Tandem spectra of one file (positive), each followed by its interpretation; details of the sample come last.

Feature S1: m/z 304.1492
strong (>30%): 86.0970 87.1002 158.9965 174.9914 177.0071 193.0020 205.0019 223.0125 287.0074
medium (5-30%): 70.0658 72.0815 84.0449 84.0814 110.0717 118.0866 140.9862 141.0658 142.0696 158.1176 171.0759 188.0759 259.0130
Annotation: Ion formula probably C12H22N3O6+. This scan alone may not settle the call. Much of the strong signal is not assigned to this ion. It comes off at 2.4 min.

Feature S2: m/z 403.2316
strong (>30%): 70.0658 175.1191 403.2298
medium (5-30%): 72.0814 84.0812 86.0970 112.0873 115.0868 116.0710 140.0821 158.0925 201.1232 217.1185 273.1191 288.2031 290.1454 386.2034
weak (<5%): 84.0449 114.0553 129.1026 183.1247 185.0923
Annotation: Tentatively aspartylleucylarginine, CC(C)CC(NC(=O)C(N)CC(=O)O)C(=O)NC(CCCN=C(N)N)C(=O)O or a related isomer (C16H30N6O6, [M+H]+). Class: Polypeptides. It comes off at 2.4 min.
Assigned peaks: 70.0658 = C4H8N+; 72.0814 = C4H10N+; 84.0449 = C4H6NO+; 84.0812 = C5H10N+; 86.0970 = C5H12N+; 112.0873 = C5H10N3+; 114.0553 = C5H8NO2+; 115.0868 = C5H11N2O+; 116.0710 = C5H10NO2+; 129.1026 = C6H13N2O+; 140.0821 = C6H10N3O+; 158.0925 = C6H12N3O2+; 175.1191 = C6H15N4O2+; 183.1247 = C8H15N4O+; 185.0923 = C8H13N2O3+; 201.1232 = C9H17N2O3+; 217.1185 = C9H17N2O4+ loss of C7H14N4O2; 273.1191 = C10H17N4O5+ loss of C6H14N2O; 288.2031 = C12H26N5O3+ loss of C4H5NO3; 386.2034 = C16H28N5O6+ loss of NH3; 403.2298 = C16H31N6O6+ precursor
Ranked candidates for C16H30N6O6 [M+H]+: 29% aspartylleucylarginine, CC(C)CC(NC(=O)C(N)CC(=O)O)C(=O)NC(CCCN=C(N)N)C(=O)O; 10% Asp-Ile-Arg, CCC(C)C(NC(=O)C(N)CC(=O)O)C(=O)NC(CCCN=C(N)N)C(=O)O; 61% other

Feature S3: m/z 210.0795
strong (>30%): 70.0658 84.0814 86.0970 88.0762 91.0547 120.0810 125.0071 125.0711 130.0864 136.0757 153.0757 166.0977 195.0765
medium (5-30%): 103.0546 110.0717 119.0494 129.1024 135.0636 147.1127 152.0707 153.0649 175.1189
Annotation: Ion formula probably C7H16NO4S+. This scan alone may not settle the call. It comes off at 2.4 min.

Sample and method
Organism: Streptomyces clavuligerus
Mass spectrometer: Q Exactive
Study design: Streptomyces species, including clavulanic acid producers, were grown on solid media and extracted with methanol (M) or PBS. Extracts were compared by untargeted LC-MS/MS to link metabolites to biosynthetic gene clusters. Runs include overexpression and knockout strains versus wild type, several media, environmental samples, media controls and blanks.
Sample metadata: genotype: nocE overexpression; extract: methanol
Title: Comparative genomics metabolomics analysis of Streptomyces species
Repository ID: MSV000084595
